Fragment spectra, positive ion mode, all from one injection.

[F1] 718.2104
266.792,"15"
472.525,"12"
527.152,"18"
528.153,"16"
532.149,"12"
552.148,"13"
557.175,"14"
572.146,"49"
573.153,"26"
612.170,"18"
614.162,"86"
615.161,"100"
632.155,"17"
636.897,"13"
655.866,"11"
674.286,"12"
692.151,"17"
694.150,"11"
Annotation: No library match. Formula: undetermined. Neutral losses: C6H10O4 to 572.146. RT = 471 s

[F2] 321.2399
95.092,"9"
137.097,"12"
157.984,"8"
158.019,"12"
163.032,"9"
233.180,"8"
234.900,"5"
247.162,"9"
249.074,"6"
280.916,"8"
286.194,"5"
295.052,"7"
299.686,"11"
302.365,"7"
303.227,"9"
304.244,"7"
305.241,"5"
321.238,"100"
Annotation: Tentative composition C20H33O3+. A better scan would help confirm this. RT = 626 s

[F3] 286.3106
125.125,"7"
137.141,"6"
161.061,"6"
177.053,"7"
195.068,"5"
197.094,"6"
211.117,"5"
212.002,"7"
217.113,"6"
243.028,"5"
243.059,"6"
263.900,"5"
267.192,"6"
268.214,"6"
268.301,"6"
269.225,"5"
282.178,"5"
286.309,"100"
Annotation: Tentative composition C18H40NO+. A better scan would help confirm this. RT = 625 s

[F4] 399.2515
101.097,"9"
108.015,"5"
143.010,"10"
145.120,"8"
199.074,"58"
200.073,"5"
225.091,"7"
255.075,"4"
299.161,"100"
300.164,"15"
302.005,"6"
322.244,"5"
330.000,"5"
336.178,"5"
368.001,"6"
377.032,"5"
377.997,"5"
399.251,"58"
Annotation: Likely Tri(butoxyethyl)phosphate, CCCCOCCOP(=O)(OCCOCCCC)OCCOCCCC (C18H39O7P, [M+H]+). Class: Organic phosphoric acids and derivatives. A better scan would help confirm this. RT = 575 s.
Candidates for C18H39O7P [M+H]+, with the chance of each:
- Tri(butoxyethyl)phosphate, CCCCOCCOP(=O)(OCCOCCCC)OCCOCCCC 0.89
- something else 0.11
Assigned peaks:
- 399.251: C18H40O7P+ precursor
- 299.161: C12H28O6P+ from *OP(=O)(OCCOCCCC)OCCOCCCC
- 225.091: C8H18O5P+
- 143.010: C2H8O5P+
- 101.097: C6H13O+ from *CCOCCCC

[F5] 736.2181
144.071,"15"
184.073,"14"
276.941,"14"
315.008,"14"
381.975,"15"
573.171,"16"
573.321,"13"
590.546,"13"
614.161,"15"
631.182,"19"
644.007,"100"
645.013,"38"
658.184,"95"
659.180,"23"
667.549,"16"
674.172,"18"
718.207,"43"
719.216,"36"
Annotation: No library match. Formula: undetermined. Neutral losses: H2O to 718.207. RT = 510 s

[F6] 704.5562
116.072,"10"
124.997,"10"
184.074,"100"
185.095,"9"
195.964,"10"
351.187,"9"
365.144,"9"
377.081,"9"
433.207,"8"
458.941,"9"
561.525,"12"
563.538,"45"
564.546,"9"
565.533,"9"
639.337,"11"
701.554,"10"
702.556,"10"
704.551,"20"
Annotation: Tentative composition C39H79NO7P+. A better scan would help confirm this. RT = 679 s.
Assigned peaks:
- 704.551: C39H79NO7P+ precursor
- 563.538: C37H71O3+
- 561.525: C37H69O3+
- 116.072: C5H10NO2+

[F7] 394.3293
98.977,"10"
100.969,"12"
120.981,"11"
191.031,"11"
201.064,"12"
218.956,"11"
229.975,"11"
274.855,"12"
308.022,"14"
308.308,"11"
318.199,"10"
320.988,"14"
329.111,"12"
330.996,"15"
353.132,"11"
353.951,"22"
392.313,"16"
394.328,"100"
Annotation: Tentative composition C22H45NNaO3+. Another ion of the same compound would help confirm this. Some main peaks are unassigned, so the spectrum may be mixed. RT = 568 s

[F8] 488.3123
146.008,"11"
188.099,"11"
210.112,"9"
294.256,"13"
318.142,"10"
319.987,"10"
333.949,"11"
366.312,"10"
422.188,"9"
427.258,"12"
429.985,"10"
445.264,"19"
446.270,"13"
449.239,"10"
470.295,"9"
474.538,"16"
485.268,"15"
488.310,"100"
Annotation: Ion formula C23H48NNaO6P+; adduct and structure open. A better scan would help confirm this. RT = 570 s

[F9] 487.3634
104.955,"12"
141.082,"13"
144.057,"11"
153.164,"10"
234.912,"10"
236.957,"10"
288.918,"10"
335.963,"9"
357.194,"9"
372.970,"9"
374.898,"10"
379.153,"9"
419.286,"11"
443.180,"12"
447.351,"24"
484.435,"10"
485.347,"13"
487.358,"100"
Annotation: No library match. Formula: undetermined. Fragments with one fitting formula: 153.164 C11H21+. RT = 665 s

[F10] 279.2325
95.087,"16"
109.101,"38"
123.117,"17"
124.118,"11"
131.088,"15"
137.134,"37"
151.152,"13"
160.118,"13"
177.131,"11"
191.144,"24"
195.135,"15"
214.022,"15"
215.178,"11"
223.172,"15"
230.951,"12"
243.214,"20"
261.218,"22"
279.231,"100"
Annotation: Ion formula C18H31O2+; adduct and structure open. RT = 672 s

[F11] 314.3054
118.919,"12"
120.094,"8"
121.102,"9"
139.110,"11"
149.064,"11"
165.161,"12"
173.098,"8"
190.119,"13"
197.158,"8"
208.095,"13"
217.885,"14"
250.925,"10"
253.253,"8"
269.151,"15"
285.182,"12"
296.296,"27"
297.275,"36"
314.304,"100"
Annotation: Ion formula C19H40NO2+; adduct and structure open. RT = 680 s

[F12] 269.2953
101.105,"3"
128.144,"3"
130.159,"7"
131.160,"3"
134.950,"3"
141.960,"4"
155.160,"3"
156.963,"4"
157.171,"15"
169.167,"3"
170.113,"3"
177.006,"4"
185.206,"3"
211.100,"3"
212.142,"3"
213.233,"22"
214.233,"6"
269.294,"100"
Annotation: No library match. Formula: undetermined. Neutral losses: C4H8 to 213.233. Fragments with one fitting formula: 157.171 C9H21N2+, 130.159 C8H20N+, 128.144 C8H18N+. RT = 453 s

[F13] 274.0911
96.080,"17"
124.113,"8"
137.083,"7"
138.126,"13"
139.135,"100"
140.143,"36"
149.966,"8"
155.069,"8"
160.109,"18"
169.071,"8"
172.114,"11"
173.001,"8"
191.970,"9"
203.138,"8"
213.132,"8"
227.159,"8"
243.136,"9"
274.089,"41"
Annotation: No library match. Formula: undetermined. RT = 493 s

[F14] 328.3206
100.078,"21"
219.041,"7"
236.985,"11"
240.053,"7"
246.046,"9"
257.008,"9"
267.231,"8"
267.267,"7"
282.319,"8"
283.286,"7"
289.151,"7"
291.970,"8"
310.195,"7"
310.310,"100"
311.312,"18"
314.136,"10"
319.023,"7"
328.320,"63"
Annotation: Tentative composition C20H42NO2+. RT = 559 s.
Assigned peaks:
- 328.320: C20H42NO2+ precursor
- 310.310: C20H40NO+
- 267.267: C18H35O+

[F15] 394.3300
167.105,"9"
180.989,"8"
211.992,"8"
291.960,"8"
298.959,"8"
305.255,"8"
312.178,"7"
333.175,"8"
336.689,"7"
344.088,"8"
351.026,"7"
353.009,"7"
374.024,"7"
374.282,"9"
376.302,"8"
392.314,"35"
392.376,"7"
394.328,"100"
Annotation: Tentative composition C22H45NNaO3+. Another ion of the same compound would help confirm this. RT = 582 s

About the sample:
Source: Streptococcus gordonii
Mass spectrometer: maXis
Material: biofilm extract
Dataset: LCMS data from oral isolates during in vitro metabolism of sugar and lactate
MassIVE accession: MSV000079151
